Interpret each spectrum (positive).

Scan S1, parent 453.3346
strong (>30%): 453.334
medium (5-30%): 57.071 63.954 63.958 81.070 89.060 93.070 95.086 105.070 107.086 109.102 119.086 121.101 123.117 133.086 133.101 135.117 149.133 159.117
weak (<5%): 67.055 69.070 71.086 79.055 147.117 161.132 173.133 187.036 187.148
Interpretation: Small ions: 173.133 C13H17+, 161.132 C12H17+, 159.117 C12H15+, 149.133 C11H17+, 147.117 C11H15+, 123.117 C9H15+, 119.086 C9H11+, 109.102 C8H13+, 107.086 C8H11+, 105.070 C8H9+, 95.086 C7H11+, 93.070 C7H9+, 89.060 C4H9O2+, 81.070 C6H9+, 79.055 C6H7+, 69.070 C5H9+, 67.055 C5H7+. Commonly read as 89.060 (polyethylene glycol unit), though other structures fit. tR 7.6 min.

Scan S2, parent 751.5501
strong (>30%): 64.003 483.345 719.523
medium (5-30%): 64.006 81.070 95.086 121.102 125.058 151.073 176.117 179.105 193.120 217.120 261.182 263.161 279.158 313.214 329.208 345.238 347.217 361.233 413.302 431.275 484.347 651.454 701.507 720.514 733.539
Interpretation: Small ions: 95.086 C7H11+, 81.070 C6H9+. tR 7.7 min.

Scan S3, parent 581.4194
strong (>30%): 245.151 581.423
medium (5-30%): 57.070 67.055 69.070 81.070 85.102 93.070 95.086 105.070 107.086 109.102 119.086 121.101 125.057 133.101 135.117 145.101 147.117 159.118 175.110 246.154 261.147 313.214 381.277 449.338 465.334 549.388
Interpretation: Small ions: 147.117 C11H15+, 145.101 C11H13+, 119.086 C9H11+, 109.102 C8H13+, 107.086 C8H11+, 105.070 C8H9+, 95.086 C7H11+, 93.070 C7H9+, 81.070 C6H9+, 69.070 C5H9+, 67.055 C5H7+, 57.070 C4H9+. tR 7.6 min.

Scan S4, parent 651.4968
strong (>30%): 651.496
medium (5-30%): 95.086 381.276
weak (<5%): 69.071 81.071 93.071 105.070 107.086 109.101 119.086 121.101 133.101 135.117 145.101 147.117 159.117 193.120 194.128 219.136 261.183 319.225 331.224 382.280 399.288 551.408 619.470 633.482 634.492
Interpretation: Small ions: 159.117 C12H15+, 147.117 C11H15+, 119.086 C9H11+, 109.101 C8H13+, 107.086 C8H11+, 95.086 C7H11+. tR 7.7 min.

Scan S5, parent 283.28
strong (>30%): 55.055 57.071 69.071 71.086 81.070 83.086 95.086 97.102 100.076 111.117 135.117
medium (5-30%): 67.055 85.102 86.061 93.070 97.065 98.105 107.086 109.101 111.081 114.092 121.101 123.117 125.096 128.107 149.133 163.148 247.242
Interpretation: Small ions: 83.086 C6H11+, 81.070 C6H9+, 71.086 C5H11+, 69.071 C5H9+, 67.055 C5H7+. tR 7.7 min.

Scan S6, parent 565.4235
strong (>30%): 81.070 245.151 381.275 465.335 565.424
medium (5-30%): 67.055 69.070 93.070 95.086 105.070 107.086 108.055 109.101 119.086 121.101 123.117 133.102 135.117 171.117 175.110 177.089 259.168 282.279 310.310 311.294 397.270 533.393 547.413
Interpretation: Small ions: 171.117 C13H15+, 123.117 C9H15+, 119.086 C9H11+, 109.101 C8H13+, 107.086 C8H11+, 105.070 C8H9+, 95.086 C7H11+, 93.070 C7H9+, 81.070 C6H9+, 69.070 C5H9+, 67.055 C5H7+. tR 7.7 min.

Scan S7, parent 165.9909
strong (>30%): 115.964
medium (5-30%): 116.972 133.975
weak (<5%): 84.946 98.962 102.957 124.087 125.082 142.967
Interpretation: Likely inorganic or metal-containing ion. tR 7.7 min.

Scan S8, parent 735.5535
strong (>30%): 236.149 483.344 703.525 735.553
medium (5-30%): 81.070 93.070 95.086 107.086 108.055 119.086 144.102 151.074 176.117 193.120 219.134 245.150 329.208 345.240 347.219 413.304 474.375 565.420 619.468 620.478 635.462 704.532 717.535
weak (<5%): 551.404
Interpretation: Small ions: 144.102 C7H14NO2+, 119.086 C9H11+, 107.086 C8H11+, 95.086 C7H11+, 93.070 C7H9+, 81.070 C6H9+. tR 7.7 min.

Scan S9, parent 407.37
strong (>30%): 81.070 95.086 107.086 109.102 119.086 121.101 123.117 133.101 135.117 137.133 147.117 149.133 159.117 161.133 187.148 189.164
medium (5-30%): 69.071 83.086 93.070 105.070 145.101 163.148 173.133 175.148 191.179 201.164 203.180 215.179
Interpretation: Small ions: 173.133 C13H17+, 163.148 C12H19+, 161.133 C12H17+, 159.117 C12H15+, 149.133 C11H17+, 147.117 C11H15+, 145.101 C11H13+, 137.133 C10H17+, 123.117 C9H15+, 119.086 C9H11+, 109.102 C8H13+, 107.086 C8H11+, 105.070 C8H9+, 95.086 C7H11+, 93.070 C7H9+, 83.086 C6H11+, 81.070 C6H9+. tR 7.6 min.

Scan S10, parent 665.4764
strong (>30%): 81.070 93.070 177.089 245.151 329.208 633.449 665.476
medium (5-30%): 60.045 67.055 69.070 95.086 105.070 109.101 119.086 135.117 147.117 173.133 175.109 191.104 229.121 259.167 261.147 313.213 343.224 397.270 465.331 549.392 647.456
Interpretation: Small ions: 173.133 C13H17+, 147.117 C11H15+, 119.086 C9H11+, 109.101 C8H13+, 105.070 C8H9+, 95.086 C7H11+, 93.070 C7H9+, 81.070 C6H9+, 69.070 C5H9+, 67.055 C5H7+. tR 7.6 min.

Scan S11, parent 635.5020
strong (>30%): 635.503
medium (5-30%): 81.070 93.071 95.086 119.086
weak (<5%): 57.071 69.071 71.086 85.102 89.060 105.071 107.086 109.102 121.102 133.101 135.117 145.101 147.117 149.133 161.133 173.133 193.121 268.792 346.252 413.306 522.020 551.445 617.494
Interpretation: Small ions: 173.133 C13H17+, 161.133 C12H17+, 149.133 C11H17+, 147.117 C11H15+, 145.101 C11H13+, 119.086 C9H11+, 109.102 C8H13+, 107.086 C8H11+, 95.086 C7H11+, 81.070 C6H9+. tR 7.7 min.

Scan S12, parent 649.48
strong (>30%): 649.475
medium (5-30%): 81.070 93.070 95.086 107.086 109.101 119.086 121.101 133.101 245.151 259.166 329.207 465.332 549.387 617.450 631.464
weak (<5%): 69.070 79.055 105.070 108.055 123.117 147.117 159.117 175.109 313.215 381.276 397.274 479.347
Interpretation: Small ions: 159.117 C12H15+, 147.117 C11H15+, 123.117 C9H15+, 119.086 C9H11+, 109.101 C8H13+, 107.086 C8H11+, 105.070 C8H9+, 95.086 C7H11+, 93.070 C7H9+, 81.070 C6H9+, 79.055 C6H7+, 69.070 C5H9+. tR 7.7 min.

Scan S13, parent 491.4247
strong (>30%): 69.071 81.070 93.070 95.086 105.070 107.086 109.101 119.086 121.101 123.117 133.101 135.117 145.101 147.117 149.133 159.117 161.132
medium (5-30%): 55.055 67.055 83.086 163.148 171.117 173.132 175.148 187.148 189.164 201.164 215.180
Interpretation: Small ions: 173.132 C13H17+, 171.117 C13H15+, 163.148 C12H19+, 161.132 C12H17+, 159.117 C12H15+, 149.133 C11H17+, 147.117 C11H15+, 145.101 C11H13+, 123.117 C9H15+, 119.086 C9H11+, 109.101 C8H13+, 107.086 C8H11+, 105.070 C8H9+, 95.086 C7H11+, 93.070 C7H9+, 83.086 C6H11+, 81.070 C6H9+, 69.071 C5H9+. tR 7.7 min.

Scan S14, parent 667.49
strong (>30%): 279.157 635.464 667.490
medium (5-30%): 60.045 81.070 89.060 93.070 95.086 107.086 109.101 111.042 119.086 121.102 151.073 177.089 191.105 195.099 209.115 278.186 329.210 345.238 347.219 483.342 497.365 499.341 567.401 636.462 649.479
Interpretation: Small ions: 119.086 C9H11+, 109.101 C8H13+, 107.086 C8H11+, 95.086 C7H11+, 93.070 C7H9+, 89.060 C4H9O2+, 81.070 C6H9+. Commonly read as 89.060 (polyethylene glycol unit), though other structures fit. tR 7.7 min.

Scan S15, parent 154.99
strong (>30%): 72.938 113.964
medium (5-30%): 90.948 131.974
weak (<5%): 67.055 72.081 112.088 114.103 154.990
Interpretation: Likely inorganic or metal-containing ion. tR 7.6 min.

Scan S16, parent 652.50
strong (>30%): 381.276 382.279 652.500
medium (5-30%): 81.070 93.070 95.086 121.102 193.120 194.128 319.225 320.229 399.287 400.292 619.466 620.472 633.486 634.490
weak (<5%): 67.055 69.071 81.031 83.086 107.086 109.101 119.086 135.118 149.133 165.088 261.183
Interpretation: Small ions: 95.086 C7H11+, 93.070 C7H9+, 81.070 C6H9+. tR 7.7 min.

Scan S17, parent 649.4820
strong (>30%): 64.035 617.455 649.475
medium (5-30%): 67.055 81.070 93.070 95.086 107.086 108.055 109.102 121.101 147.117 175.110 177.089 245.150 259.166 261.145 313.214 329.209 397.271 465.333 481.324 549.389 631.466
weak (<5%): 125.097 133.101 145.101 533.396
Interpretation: Small ions: 147.117 C11H15+, 145.101 C11H13+, 125.097 C8H13O+, 109.102 C8H13+, 107.086 C8H11+, 95.086 C7H11+, 93.070 C7H9+, 81.070 C6H9+, 67.055 C5H7+. tR 7.6 min.

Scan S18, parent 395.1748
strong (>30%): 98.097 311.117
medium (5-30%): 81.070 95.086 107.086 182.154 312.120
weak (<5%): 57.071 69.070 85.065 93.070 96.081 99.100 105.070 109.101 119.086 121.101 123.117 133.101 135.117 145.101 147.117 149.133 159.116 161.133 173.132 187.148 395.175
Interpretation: Small ions: 107.086 C8H11+, 98.097 C6H12N+, 95.086 C7H11+, 81.070 C6H9+. tR 7.7 min.

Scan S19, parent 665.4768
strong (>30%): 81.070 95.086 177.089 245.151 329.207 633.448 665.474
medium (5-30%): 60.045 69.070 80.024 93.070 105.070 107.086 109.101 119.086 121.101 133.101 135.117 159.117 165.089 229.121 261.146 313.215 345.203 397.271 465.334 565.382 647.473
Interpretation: Small ions: 159.117 C12H15+, 119.086 C9H11+, 109.101 C8H13+, 107.086 C8H11+, 105.070 C8H9+, 95.086 C7H11+, 93.070 C7H9+, 81.070 C6H9+, 69.070 C5H9+, 60.045 C2H6NO+. tR 7.7 min.

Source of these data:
Sample origin: Euphorbiaceae
Mass spectrometer: Q-Exactive Plus
Preparation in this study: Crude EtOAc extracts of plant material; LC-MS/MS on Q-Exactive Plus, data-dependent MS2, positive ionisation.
Sample metadata: material: plant crude extract; setting: New Caledonia; extract: ethyl acetate; method: Q-Exactive Plus, ddMS2, positive mode
Data set: New Caledonian Euphorbiaceae part2
MassIVE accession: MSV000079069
